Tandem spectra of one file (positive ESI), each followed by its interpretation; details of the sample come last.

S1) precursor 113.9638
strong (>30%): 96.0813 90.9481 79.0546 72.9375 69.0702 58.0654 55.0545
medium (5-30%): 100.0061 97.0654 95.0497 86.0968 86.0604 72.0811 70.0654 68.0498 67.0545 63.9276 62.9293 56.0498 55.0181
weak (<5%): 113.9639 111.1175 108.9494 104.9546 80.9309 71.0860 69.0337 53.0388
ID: Formula: undetermined. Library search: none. Observed at 11.1 min.

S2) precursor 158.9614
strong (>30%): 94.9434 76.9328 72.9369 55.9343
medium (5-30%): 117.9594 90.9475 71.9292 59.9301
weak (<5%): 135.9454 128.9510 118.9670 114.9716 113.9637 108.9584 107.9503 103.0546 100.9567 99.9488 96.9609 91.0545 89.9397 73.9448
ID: Likely inorganic or metal-containing ion. Estimated probability 0.80. Observed at 11.1 min.

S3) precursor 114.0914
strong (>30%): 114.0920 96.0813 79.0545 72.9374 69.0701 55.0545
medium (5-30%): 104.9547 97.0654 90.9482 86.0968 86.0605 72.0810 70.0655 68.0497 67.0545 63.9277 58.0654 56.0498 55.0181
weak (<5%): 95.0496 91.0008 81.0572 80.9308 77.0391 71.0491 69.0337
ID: Ion C6H12NO+, likely [M+H]+ of C6H11NO; structure open. Estimated probability 0.79. Observed at 11.2 min.
Possible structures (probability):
  Caprolactam, OC1=NCCCCC1 as [M+H]+ (12%)
  Aminocaproic acid, NCCCCCC(=O)O as [M+H-H2O]+ (4%)
  Leucine, CC(C)CC(N)C(=O)O as [M+H-H2O]+ (4%)
  3-iminohexan-2-one, CCCC(=N)C(C)=O as [M+H]+ (3%)
  other (77%)
Peaks:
  114.0920 = C6H12NO+ (precursor)
  97.0654 = C6H9O+ (NH3 lost)
  96.0813 = C6H10N+ (H2O lost)
  86.0968 = C5H12N+ (CO lost)
  86.0605 = C4H8NO+ (C2H4 lost)
  79.0545 = C6H7+ (H2O + NH3 lost)
  72.0810 = C4H10N+ (C2H2O lost)
  71.0491 = C4H7O+ (C2H5N lost)
  70.0655 = C4H8N+ (C2H4O lost)
  69.0701 = C5H9+ (CH3NO lost)
  69.0337 = C4H5O+ (C2H7N lost)
  68.0497 = C4H6N+ (C2H6O lost)
  67.0545 = C5H7+ (CH5NO lost)
  58.0654 = C3H8N+ (C3H4O lost)
  56.0498 = C3H6N+ (C3H6O lost)
  55.0545 = C4H7+ (C2H5NO lost)
  55.0181 = C3H3O+ (C3H9N lost)

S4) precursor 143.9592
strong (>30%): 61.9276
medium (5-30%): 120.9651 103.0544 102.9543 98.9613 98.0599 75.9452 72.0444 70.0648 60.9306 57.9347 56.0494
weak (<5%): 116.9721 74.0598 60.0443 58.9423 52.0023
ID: Likely inorganic or metal-containing ion. Estimated probability 0.80. Observed at 11.2 min.

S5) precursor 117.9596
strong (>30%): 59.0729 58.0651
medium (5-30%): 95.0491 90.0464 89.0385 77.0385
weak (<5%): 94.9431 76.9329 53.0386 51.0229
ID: Formula: undetermined. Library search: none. Observed at 11.2 min.

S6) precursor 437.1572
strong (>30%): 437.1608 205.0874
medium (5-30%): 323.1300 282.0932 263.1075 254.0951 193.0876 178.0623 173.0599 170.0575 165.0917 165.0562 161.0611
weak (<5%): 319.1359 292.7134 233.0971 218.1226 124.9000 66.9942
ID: Tentative composition C23H26NaO7+. Another ion of the same compound would help confirm this. Observed at 11.2 min.

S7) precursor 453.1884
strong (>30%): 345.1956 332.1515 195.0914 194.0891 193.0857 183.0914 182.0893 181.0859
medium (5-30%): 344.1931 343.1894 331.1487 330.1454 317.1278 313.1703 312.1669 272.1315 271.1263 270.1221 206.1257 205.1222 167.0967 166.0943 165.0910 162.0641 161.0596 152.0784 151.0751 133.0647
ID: Composition C24H30NaO7+; not identified further. Another ion of the same compound would help confirm this. Much of the strong signal is not assigned to this ion. Observed at 11.2 min.

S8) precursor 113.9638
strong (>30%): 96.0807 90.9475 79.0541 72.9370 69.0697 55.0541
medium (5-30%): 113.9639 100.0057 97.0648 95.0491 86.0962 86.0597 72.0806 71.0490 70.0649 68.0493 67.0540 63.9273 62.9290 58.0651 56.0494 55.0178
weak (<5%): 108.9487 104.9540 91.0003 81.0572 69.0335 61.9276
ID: Formula: undetermined. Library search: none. Observed at 11.3 min.

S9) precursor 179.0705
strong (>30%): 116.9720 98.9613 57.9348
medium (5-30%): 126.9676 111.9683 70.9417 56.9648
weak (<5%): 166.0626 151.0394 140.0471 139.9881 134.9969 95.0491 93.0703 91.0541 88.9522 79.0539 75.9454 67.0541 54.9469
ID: Composition C10H11O3+; not identified further. This scan alone may not settle the call. Much of the strong signal is not assigned to this ion. Observed at 11.3 min.

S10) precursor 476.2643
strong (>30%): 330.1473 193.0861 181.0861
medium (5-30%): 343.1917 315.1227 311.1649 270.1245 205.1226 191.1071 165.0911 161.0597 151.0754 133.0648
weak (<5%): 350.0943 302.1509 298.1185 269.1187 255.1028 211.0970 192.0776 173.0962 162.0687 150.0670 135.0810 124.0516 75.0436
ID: Tentative composition C26H38NO7+. Estimated probability 0.71. Observed at 11.3 min.
Peaks:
  315.1227 = C18H19O5+ (C8H19NO2 lost)
  211.0970 = C11H15O4+
  205.1226 = C13H17O2+
  193.0861 = C11H13O3+
  191.1071 = C12H15O2+
  181.0861 = C10H13O3+
  173.0962 = C12H13O+
  165.0911 = C10H13O2+
  161.0597 = C10H9O2+
  151.0754 = C9H11O2+
  133.0648 = C9H9O+
  75.0436 = C3H7O2+

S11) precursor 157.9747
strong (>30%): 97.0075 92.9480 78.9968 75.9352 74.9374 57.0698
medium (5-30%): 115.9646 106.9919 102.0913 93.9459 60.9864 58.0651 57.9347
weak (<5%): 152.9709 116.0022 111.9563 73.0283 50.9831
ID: Formula: undetermined. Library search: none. Observed at 11.3 min.

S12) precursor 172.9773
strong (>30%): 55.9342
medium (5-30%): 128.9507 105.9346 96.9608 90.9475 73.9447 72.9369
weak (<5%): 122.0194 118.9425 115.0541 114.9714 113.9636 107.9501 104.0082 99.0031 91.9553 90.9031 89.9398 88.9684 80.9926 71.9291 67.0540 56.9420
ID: Likely inorganic or metal-containing ion. Estimated probability 0.80. Observed at 11.3 min.

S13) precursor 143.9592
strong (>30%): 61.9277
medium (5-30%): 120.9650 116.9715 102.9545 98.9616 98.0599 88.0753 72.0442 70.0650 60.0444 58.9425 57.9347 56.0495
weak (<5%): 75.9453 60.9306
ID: Likely inorganic or metal-containing ion. Estimated probability 0.80. Observed at 11.3 min.

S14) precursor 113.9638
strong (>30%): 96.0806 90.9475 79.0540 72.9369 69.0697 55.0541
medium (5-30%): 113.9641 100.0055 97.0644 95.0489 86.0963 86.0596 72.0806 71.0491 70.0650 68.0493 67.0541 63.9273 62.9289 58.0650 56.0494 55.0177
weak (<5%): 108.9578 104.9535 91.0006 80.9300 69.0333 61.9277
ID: Formula: undetermined. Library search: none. Observed at 11.3 min.

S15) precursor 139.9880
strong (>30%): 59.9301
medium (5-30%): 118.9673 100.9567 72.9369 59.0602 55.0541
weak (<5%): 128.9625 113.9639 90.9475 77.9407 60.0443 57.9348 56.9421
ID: Likely inorganic or metal-containing ion. Estimated probability 0.80. Observed at 11.3 min.

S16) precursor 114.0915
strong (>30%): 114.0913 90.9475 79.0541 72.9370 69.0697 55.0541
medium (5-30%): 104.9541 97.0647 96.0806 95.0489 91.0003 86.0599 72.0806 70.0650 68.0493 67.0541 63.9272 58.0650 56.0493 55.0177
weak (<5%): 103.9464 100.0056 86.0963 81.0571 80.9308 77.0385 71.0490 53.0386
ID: Ion C6H12NO+, likely [M+H]+ of C6H11NO; structure open. Estimated probability 0.79. Observed at 11.3 min.
Possible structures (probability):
  Caprolactam, OC1=NCCCCC1 as [M+H]+ (12%)
  Aminocaproic acid, NCCCCCC(=O)O as [M+H-H2O]+ (4%)
  Leucine, CC(C)CC(N)C(=O)O as [M+H-H2O]+ (4%)
  3-iminohexan-2-one, CCCC(=N)C(C)=O as [M+H]+ (3%)
  other (77%)
Peaks:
  114.0913 = C6H12NO+ (precursor)
  97.0647 = C6H9O+ (NH3 lost)
  96.0806 = C6H10N+ (H2O lost)
  86.0963 = C5H12N+ (CO lost)
  86.0599 = C4H8NO+ (C2H4 lost)
  79.0541 = C6H7+ (H2O + NH3 lost)
  72.0806 = C4H10N+ (C2H2O lost)
  71.0490 = C4H7O+ (C2H5N lost)
  70.0650 = C4H8N+ (C2H4O lost)
  69.0697 = C5H9+ (CH3NO lost)
  68.0493 = C4H6N+ (C2H6O lost)
  67.0541 = C5H7+ (CH5NO lost)
  58.0650 = C3H8N+ (C3H4O lost)
  56.0493 = C3H6N+ (C3H6O lost)
  55.0541 = C4H7+ (C2H5NO lost)
  55.0177 = C3H3O+ (C3H9N lost)

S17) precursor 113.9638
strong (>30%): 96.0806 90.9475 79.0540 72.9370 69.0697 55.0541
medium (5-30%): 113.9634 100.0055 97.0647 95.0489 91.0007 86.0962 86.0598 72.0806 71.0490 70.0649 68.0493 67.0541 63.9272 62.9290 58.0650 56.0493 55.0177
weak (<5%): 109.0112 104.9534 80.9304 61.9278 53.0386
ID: Formula: undetermined. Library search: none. Observed at 11.3 min.

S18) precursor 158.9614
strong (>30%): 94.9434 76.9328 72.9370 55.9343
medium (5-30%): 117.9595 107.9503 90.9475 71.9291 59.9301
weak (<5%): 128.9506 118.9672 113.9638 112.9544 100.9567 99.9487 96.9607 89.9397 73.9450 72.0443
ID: Likely inorganic or metal-containing ion. Estimated probability 0.80. Observed at 11.4 min.

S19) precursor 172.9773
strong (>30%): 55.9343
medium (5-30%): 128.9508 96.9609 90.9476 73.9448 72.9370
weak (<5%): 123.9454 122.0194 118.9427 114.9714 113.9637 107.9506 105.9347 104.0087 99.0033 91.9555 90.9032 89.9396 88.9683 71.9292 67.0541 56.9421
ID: Likely inorganic or metal-containing ion. Estimated probability 0.80. Observed at 11.4 min.

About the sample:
Species: Piper
Instrument: Orbitrap ID-X
Preparation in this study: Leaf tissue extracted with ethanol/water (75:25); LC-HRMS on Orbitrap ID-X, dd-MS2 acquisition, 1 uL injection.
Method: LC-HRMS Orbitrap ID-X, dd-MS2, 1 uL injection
Extract: ethanol/water 75:25
Material: leaf
Dataset: Piper Plants LC-HRMS Screening
